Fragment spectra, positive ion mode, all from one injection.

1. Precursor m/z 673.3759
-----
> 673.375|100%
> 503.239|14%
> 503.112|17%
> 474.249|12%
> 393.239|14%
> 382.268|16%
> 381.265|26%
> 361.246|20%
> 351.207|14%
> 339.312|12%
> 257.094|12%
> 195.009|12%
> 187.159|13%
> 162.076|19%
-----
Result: Tentative composition C32H58NaO13+. A better scan would help confirm this. RT = 6.6 min

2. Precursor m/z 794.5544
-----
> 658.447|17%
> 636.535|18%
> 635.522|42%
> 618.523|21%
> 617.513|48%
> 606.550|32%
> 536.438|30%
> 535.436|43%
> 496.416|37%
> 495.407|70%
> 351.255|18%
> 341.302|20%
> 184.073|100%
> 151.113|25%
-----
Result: Neutral losses: C6H8O6 to 618.523. Formula: undetermined. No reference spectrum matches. RT = 8.6 min

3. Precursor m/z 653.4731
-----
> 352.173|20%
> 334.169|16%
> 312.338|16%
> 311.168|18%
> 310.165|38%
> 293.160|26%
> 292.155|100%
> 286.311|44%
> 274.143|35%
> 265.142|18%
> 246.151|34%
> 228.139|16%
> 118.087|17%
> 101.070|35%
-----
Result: Fragments with one fitting formula: 118.087 C5H12NO2+, 101.070 C4H9N2O+. Formula: undetermined. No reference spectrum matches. RT = 10.0 min

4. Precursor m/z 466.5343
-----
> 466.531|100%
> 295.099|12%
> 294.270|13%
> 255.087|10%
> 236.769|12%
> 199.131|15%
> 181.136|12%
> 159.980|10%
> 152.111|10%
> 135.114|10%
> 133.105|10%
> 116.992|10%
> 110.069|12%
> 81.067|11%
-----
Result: Tentative composition C32H68N+. Some main peaks are unassigned, so the spectrum may be mixed. RT = 8.0 min

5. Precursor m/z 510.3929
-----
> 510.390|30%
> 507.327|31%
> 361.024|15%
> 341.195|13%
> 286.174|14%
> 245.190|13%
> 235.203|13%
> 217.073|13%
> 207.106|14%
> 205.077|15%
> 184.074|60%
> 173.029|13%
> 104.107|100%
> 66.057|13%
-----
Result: Likely formula C26H56NO6P ([M+H]+, ion C26H57NO6P+). RT = 7.6 min

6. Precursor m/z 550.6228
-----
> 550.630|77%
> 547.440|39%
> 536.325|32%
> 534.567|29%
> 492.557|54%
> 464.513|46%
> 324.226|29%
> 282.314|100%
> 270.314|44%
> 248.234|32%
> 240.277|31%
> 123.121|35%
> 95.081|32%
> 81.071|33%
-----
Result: Fragments with one fitting formula: 81.071 C6H9+. Formula: undetermined. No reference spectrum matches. RT = 11.6 min

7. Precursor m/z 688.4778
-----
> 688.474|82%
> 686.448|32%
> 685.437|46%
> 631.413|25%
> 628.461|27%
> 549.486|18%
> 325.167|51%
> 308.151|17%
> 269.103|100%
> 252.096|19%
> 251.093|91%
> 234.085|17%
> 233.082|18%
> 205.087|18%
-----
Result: Formula: undetermined. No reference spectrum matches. RT = 10.4 min

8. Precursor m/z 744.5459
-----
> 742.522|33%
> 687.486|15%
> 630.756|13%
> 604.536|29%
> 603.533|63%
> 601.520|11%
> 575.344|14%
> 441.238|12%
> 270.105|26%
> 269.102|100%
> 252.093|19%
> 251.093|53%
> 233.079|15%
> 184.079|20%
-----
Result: Formula: undetermined. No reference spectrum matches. RT = 11.5 min

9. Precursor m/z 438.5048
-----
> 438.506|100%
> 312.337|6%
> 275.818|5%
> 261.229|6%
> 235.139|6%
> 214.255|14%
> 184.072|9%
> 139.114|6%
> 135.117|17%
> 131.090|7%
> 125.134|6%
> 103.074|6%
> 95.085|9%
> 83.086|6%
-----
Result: Fragments with one fitting formula: 135.117 C10H15+, 83.086 C6H11+. Formula: undetermined. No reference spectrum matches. RT = 9.3 min

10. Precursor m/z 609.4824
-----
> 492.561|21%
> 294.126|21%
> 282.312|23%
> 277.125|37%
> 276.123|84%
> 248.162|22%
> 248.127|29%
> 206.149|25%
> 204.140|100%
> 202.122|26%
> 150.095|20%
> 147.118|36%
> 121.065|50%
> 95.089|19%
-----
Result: Fragments with one fitting formula: 147.118 C11H15+. Formula: undetermined. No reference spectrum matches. RT = 10.7 min

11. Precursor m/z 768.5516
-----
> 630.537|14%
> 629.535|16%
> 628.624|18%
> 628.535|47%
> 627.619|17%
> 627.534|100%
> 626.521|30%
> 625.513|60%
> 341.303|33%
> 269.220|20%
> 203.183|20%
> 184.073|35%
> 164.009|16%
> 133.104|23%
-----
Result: Tentative composition C43H79NO8P+. Confidence 0.84. RT = 10.2 min.
Annotated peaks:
  627.534 C41H71O4+
  341.303 C21H41O3+
  184.073 C5H15NO4P+
  164.009 C4H7NO4P+

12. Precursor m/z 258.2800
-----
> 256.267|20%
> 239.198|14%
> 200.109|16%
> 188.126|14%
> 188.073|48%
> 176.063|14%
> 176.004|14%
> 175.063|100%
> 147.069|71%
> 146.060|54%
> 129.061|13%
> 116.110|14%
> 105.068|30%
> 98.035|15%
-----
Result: Formula: undetermined. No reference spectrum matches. RT = 8.3 min

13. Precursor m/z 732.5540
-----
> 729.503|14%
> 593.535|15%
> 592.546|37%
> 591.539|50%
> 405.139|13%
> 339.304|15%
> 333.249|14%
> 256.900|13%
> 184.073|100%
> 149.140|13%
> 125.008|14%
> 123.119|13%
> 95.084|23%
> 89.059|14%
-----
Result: Ion formula C40H79NO8P+; adduct and structure open. RT = 7.2 min

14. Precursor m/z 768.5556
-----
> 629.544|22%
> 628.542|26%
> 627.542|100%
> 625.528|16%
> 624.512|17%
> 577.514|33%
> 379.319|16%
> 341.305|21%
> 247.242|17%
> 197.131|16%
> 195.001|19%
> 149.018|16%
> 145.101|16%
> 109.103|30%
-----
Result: Tentative composition C43H79NO8P+. RT = 8.1 min

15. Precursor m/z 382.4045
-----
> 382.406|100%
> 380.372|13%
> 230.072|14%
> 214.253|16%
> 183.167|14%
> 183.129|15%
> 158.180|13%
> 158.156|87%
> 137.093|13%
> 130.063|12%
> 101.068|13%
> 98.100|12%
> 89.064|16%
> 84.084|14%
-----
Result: Formula: undetermined. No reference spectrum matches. RT = 11.3 min

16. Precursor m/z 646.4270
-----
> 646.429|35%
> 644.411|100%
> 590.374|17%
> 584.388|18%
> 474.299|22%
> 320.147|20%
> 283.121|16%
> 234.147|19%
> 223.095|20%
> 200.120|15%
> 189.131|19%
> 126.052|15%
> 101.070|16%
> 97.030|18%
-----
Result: Fragments with one fitting formula: 101.070 C4H9N2O+. Formula: undetermined. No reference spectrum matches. RT = 9.7 min

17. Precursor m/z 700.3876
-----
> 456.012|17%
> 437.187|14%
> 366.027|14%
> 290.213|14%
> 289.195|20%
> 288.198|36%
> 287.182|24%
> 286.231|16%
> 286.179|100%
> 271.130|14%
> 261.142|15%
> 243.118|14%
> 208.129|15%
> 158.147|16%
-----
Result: Formula: undetermined. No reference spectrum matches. RT = 6.1 min

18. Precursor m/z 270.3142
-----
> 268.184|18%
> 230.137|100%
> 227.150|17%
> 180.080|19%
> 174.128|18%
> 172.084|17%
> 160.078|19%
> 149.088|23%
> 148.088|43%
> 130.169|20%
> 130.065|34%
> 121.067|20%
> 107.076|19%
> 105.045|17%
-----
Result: Formula: undetermined. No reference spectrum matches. RT = 12.3 min

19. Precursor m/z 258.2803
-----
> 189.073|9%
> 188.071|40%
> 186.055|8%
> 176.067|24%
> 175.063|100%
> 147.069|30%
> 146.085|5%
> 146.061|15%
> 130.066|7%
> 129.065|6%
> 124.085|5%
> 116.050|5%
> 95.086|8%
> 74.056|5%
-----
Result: Formula: undetermined. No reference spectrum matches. RT = 9.1 min

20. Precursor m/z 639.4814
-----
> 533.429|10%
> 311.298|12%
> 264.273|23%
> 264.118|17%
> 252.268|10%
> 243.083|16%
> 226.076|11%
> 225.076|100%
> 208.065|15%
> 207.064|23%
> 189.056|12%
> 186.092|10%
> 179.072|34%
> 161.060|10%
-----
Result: Tentative composition C37H67O8+. This ion alone may not settle the call. Confidence 0.59. RT = 11.7 min.
Annotated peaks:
  225.076 C11H13O5+
  207.064 C11H11O4+
  161.060 C10H9O2+

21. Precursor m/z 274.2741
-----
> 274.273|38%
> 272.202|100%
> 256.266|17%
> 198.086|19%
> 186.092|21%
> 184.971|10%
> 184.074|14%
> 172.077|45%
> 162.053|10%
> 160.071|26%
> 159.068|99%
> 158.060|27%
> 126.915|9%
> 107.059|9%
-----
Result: Tentative composition C16H36NO2+. Some main peaks are unassigned, so the spectrum may be mixed. RT = 5.6 min

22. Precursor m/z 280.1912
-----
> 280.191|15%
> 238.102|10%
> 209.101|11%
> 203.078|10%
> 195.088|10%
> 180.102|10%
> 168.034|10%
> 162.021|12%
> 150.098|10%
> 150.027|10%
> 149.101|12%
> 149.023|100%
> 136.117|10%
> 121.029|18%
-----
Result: Likely formula C16H25NO3 ([M+H]+, ion C16H26NO3+). Confidence 0.82. RT = 6.9 min.
Annotated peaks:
  280.191 C16H26NO3+ precursor
  195.088 C10H13NO3+•
  180.102 C10H14NO2+
  149.023 C8H5O3+
  121.029 C7H5O2+

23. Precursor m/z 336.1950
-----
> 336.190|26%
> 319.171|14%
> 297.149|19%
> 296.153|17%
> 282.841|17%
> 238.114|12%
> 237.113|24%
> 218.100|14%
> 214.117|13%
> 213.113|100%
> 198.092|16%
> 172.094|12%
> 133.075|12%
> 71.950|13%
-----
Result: Tentative composition C18H22N7+. A better scan would help confirm this. Some main peaks are unassigned, so the spectrum may be mixed. RT = 13.3 min

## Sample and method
Species: Pseudomonas aeruginosa
Mass spectrometer: maXis
Sample metadata: strain: PACF09; treatment: no bicarbonate (control)
Data set: Bicarbonate and Pseudomonas 3D
Accession: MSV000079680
